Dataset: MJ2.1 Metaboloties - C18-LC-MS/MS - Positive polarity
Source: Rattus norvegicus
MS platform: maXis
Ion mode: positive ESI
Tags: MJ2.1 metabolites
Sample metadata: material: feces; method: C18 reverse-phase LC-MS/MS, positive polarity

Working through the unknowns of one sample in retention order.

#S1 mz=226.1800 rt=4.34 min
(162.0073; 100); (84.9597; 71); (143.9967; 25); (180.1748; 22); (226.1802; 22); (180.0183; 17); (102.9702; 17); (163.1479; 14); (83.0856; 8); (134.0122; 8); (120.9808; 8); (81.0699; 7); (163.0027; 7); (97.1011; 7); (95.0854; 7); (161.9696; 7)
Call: Ion formula probably C13H24NO2+. Much of the strong signal is not assigned to this ion.

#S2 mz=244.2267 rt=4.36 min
(226.2164; 100) "C14H28NO+ loss of H2O"; (244.2267; 32) "C14H30NO2+ (precursor)"; (226.1816; 31); (100.0757; 17) "C5H10NO+"; (180.1745; 12) "C12H22N+ loss of C2H8O2"; (86.0602; 8) "C4H8NO+"; (227.2206; 7); (162.0075; 6); (163.1479; 5) "C12H19+ loss of C2H11NO2"; (81.0700; 4) "C6H9+"
Call: C14H30NO2+; most likely C14H29NO2 as [M+H]+. No structure assigned.

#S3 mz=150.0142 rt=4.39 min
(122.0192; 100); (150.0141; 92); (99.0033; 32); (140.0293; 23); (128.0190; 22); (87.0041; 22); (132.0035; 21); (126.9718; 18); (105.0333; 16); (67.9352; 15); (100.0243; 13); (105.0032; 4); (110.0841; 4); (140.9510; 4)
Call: Neutral losses: H2O to 132.0035, CO to 122.0192.

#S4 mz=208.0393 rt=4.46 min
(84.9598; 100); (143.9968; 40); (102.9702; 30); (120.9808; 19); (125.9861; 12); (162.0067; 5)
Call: Reads as calcium adduct ion (CaC7H10N3O2+).

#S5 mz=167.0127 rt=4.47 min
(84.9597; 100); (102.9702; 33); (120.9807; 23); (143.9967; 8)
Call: Likely inorganic or metal-containing ion.

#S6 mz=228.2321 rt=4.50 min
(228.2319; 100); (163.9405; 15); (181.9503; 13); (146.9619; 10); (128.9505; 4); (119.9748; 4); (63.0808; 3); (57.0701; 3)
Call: Likely inorganic or metal-containing ion.

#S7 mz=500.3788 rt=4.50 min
(59.0496; 100) "C3H7O+"; (117.0907; 41) "C6H13O2+"; (175.1332; 15) "C9H19O3+"; (115.0757; 5) "C6H11O2+"; (223.9246; 4); (57.0337; 4) "C3H5O+"
Call: [M+NH4]+ of C24H50O9; best candidate, uncertain: PPG (8), CC(O)COC(C)COC(C)COC(C)COC(C)COC(C)COC(C)COC(C)CO. Class: Organooxygen compounds.
Ranked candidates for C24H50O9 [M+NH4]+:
  PPG (8), CC(O)COC(C)COC(C)COC(C)COC(C)COC(C)COC(C)COC(C)CO 0.57
  CC(O)COC(C)COC(C)COC(C)COCC(C)OCC(C)OCC(C)OCC(C)O 0.06
  none of these 0.37

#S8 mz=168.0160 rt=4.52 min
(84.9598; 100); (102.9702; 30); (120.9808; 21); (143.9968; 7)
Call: Likely inorganic or metal-containing ion.

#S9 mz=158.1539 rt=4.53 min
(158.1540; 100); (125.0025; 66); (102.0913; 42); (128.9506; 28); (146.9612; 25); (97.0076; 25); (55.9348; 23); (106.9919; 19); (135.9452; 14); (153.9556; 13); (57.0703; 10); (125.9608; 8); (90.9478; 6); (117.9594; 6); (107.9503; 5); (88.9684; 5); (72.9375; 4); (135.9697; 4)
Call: C9H20NO+; most likely C9H19NO as [M+H]+. No structure assigned. Much of the strong signal is not assigned to this ion.

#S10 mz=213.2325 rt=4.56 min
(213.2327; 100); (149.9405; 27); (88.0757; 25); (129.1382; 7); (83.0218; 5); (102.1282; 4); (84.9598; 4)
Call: Unknown.

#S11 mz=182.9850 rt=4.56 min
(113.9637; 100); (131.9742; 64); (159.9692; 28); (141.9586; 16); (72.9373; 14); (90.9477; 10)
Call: Likely inorganic or metal-containing ion.

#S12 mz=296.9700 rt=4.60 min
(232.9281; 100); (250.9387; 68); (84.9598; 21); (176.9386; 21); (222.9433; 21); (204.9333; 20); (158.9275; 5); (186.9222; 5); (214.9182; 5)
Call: Likely inorganic or metal-containing ion.

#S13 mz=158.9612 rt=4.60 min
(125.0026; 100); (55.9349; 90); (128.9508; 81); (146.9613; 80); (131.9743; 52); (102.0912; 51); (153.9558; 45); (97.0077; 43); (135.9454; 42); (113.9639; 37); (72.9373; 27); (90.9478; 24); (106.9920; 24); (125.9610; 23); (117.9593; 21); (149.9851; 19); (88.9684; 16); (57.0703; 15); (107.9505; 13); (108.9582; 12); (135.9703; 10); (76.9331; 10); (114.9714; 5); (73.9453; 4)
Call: Likely inorganic or metal-containing ion.

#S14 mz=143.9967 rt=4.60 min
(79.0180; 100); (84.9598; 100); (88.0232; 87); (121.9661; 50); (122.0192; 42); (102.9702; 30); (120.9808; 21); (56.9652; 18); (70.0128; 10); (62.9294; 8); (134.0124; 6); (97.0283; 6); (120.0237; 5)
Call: Not annotated.

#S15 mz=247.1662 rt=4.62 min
(124.0868; 100) "C6H10N3+"
Call: Ion formula probably C12H19N6+. A better scan would help confirm this.
